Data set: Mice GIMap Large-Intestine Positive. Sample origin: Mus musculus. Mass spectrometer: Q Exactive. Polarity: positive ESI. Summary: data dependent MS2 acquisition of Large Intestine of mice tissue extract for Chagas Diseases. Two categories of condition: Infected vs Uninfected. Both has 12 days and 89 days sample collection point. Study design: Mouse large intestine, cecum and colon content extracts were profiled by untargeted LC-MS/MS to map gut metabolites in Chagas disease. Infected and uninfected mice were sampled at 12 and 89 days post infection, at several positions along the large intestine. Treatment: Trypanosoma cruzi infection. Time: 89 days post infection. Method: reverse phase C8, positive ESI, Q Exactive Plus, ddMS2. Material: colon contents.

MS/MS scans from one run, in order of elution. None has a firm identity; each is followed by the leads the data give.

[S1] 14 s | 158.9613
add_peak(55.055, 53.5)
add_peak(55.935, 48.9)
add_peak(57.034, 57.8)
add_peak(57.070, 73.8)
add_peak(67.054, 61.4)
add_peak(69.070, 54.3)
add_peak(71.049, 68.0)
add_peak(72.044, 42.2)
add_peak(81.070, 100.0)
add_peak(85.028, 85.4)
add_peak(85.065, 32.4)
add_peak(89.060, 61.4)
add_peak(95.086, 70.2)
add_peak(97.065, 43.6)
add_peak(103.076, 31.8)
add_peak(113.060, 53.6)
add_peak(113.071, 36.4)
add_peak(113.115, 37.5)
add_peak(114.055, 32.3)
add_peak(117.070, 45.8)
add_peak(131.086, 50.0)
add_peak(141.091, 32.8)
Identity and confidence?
Reads as iron adduct ion (FeC3H5NO3+). A better scan would help confirm this. Estimated probability 0.95.

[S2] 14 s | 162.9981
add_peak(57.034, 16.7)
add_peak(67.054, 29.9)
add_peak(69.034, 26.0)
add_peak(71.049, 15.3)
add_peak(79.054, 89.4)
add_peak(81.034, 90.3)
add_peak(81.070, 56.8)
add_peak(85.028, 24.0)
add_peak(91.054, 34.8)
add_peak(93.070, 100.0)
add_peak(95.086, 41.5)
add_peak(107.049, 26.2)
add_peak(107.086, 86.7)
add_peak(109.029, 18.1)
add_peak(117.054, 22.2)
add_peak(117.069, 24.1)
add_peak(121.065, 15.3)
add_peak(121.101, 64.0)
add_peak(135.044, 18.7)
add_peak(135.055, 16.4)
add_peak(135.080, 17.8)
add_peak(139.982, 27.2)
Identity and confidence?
Reads as inorganic or metal-containing ion. A better scan would help confirm this. Estimated probability 0.78.

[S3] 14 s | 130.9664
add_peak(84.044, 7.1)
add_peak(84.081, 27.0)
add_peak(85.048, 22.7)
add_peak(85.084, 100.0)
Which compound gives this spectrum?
Reads as inorganic or metal-containing ion. A better scan would help confirm this. Estimated probability 0.78.

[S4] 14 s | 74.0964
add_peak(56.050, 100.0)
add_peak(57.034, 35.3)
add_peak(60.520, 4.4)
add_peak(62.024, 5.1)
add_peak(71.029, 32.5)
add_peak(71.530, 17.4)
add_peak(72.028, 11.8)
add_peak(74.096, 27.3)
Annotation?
Ion formula probably C4H12N+. Some main peaks are unassigned, so the spectrum may be mixed.

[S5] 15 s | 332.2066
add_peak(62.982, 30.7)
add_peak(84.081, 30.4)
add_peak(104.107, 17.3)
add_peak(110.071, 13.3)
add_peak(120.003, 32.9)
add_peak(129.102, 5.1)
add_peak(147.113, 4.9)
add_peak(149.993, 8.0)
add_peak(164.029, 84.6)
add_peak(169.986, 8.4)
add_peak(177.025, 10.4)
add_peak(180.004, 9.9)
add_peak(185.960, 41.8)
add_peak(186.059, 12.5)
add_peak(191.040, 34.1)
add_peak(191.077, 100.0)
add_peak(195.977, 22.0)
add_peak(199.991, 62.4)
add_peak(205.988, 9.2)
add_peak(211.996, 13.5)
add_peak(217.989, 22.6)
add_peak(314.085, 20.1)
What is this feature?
Fragments with one fitting formula: 129.102 C6H13N2O+, 110.071 C5H8N3+, 104.107 C5H14NO+, 84.081 C5H10N+. Possible markers: 104.107 (choline), 84.081 (lysine or pipecolate immonium).

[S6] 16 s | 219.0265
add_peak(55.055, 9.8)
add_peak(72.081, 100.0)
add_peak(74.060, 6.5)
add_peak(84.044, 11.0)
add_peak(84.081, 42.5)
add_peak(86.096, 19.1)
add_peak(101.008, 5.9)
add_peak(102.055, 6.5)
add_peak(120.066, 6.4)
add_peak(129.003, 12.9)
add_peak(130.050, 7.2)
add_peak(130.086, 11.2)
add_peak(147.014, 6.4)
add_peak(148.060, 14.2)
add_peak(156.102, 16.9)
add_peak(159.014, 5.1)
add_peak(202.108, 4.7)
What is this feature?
Fragments with one fitting formula: 130.050 C5H8NO3+, 102.055 C4H8NO2+, 84.044 C4H6NO+, 74.060 C3H8NO+.

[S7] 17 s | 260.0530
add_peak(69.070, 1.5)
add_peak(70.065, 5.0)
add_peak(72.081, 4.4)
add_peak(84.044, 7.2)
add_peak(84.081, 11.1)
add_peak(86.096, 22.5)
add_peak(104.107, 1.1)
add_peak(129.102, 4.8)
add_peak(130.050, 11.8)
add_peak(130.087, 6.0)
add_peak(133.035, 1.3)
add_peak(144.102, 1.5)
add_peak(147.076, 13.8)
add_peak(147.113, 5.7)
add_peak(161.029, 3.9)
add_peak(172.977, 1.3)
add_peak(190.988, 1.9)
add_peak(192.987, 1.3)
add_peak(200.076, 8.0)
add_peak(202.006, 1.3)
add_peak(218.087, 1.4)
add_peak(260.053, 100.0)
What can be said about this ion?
Ion formula probably C6H15NO8P+. This spectrum alone may not be enough to confirm it. Estimated probability 0.70.
Peak assignments: 69.070 C5H9+; 70.065 C4H8N+; 72.081 C4H10N+; 84.044 C4H6NO+; 84.081 C5H10N+; 86.096 C5H12N+; 104.107 C5H14NO+; 130.050 C5H8NO3+; 130.087 C6H12NO2+; 260.053 C6H15NO8P+ precursor
Possible structures for C6H14NO8P [M+H]+ (probability): glycero-3-phosphoserine, NC(COP(=O)(O)OCC(O)CO)C(=O)O, p=0.46; not listed, p=0.54

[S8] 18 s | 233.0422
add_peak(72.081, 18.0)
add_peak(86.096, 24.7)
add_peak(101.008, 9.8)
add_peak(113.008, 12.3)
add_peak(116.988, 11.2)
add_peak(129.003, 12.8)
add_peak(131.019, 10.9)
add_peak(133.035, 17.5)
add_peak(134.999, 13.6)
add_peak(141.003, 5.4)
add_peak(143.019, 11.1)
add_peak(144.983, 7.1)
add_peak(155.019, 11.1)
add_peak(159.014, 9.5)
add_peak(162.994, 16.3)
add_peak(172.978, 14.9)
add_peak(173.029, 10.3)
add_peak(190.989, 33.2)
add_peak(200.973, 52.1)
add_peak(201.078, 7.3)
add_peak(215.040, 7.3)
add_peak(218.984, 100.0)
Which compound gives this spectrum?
Fragments with one fitting formula: 72.081 C4H10N+.

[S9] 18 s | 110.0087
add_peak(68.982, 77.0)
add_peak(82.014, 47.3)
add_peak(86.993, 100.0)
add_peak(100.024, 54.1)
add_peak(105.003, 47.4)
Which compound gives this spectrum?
Reads as magnesium adduct ion (MgC3H4NO2+). Estimated probability 0.97.

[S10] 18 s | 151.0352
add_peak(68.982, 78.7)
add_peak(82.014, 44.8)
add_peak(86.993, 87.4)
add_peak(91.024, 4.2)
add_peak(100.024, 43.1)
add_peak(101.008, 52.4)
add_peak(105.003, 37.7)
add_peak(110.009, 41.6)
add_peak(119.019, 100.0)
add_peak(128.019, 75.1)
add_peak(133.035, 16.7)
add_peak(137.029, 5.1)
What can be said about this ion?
Reads as magnesium adduct ion (MgC5H7N2O2+). Estimated probability 0.51.

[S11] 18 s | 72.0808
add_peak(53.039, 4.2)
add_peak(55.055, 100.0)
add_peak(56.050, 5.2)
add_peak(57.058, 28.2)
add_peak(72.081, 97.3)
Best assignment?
Ion formula C4H10N+; adduct and structure open. Estimated probability 1.00.
Peak assignments: 55.055 C4H7+; 56.050 C3H6N+; 72.081 C4H10N+ precursor

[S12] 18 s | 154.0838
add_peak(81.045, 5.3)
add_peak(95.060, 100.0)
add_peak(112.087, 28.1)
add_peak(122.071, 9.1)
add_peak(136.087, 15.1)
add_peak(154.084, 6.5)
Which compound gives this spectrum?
Ion formula probably C6H13NNaO2+. Another ion of the same compound would help confirm this. Some main peaks are unassigned, so the spectrum may be mixed.

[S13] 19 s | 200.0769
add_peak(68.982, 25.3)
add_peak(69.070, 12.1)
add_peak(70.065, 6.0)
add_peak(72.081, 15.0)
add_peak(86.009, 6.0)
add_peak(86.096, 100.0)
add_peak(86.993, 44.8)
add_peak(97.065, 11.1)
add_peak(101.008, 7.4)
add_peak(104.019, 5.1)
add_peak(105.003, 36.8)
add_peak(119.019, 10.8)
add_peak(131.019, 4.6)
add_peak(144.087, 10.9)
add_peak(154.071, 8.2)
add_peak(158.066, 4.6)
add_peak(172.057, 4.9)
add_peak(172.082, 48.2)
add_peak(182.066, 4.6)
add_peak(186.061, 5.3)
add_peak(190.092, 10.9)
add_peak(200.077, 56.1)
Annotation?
Precursor loses CO to 172.082.

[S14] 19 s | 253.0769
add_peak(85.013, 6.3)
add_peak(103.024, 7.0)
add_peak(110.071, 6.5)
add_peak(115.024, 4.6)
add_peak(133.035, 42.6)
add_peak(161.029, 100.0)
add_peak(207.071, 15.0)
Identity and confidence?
Precursor loses CH2O2 to 207.071. Fragments with one fitting formula: 110.071 C5H8N3+.

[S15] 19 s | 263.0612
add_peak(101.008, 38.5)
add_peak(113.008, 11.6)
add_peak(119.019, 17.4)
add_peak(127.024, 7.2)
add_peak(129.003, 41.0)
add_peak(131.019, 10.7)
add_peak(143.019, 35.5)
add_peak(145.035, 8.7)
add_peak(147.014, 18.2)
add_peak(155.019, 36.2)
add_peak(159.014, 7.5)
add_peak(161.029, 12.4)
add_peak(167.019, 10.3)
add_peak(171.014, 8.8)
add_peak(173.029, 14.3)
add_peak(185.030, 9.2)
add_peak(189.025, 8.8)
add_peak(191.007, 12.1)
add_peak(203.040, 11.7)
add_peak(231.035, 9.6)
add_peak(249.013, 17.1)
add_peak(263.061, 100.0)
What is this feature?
Precursor loses CH4O to 231.035, C2H4O2 to 203.040, C5H8O4 to 131.019, C6H10O5 to 101.008.

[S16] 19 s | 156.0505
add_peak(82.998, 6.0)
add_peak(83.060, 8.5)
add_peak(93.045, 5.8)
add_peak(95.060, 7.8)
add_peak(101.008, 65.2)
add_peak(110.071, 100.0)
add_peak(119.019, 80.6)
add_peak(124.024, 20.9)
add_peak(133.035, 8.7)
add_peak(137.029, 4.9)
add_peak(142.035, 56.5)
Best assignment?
Reads as magnesium adduct ion (MgC5H10NO3+). Estimated probability 0.67.

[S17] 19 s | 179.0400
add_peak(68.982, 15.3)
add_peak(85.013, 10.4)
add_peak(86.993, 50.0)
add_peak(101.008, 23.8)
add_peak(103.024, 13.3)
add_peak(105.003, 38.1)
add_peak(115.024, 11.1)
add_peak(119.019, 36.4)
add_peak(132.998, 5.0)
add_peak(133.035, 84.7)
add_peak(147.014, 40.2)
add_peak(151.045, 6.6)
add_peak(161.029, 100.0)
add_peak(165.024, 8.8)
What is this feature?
Precursor loses H2O to 161.029, CH4O to 147.014, CH2O2 to 133.035, C2H4O2 to 119.019.

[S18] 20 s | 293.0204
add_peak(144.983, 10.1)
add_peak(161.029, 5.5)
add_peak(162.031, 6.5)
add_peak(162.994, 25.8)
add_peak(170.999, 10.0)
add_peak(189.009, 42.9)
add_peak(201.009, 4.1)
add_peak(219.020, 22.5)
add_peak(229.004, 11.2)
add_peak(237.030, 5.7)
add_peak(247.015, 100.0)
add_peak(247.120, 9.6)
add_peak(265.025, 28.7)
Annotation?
Tentative formulas, best first: C10H10N2NaO5S+ (87% of fragment height). Precursor loses CO to 265.025, CH2O2 to 247.015, CH2O2 + H2O to 229.004, C2H2O3 to 219.020.

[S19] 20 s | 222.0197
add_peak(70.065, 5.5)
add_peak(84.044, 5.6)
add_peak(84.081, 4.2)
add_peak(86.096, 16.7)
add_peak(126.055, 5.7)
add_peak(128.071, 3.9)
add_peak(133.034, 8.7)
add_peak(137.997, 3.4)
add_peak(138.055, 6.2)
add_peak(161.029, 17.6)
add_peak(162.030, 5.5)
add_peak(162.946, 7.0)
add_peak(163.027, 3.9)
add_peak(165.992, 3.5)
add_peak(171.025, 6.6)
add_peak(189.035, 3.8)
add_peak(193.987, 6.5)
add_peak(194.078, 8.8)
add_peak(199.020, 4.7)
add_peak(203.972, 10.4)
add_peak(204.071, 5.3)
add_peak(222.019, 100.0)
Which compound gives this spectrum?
Ion formula probably C5H13KNO4S+. This spectrum alone may not be enough to confirm it.

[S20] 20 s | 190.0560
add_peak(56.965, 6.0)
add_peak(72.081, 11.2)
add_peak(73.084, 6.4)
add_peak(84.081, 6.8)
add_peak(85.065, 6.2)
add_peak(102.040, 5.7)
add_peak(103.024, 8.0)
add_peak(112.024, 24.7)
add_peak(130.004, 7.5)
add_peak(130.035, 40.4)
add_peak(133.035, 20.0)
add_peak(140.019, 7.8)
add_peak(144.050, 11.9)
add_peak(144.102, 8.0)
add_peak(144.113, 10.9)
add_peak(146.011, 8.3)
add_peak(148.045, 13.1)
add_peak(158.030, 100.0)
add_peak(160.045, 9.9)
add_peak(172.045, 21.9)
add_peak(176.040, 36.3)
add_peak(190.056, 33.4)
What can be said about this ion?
Precursor loses H2O to 172.045, CH4O to 158.030, C2H2O to 148.045, C2H4O2 to 130.035.

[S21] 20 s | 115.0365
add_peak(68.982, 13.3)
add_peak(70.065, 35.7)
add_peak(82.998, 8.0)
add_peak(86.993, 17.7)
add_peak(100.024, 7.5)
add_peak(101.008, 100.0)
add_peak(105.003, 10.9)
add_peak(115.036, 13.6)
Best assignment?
Reads as magnesium adduct ion (MgC5H8Na+). Estimated probability 0.68.

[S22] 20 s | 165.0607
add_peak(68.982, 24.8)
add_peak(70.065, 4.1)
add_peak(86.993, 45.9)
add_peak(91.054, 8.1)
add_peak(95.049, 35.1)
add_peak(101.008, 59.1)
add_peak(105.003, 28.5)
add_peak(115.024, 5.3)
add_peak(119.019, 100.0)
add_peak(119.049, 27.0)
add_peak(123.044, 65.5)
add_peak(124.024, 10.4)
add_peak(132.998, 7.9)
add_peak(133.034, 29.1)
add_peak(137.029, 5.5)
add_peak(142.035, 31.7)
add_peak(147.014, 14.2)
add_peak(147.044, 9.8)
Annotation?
Precursor loses CH4O to 133.034, C2H6O to 119.019. Fragments with one fitting formula: 91.054 C7H7+.
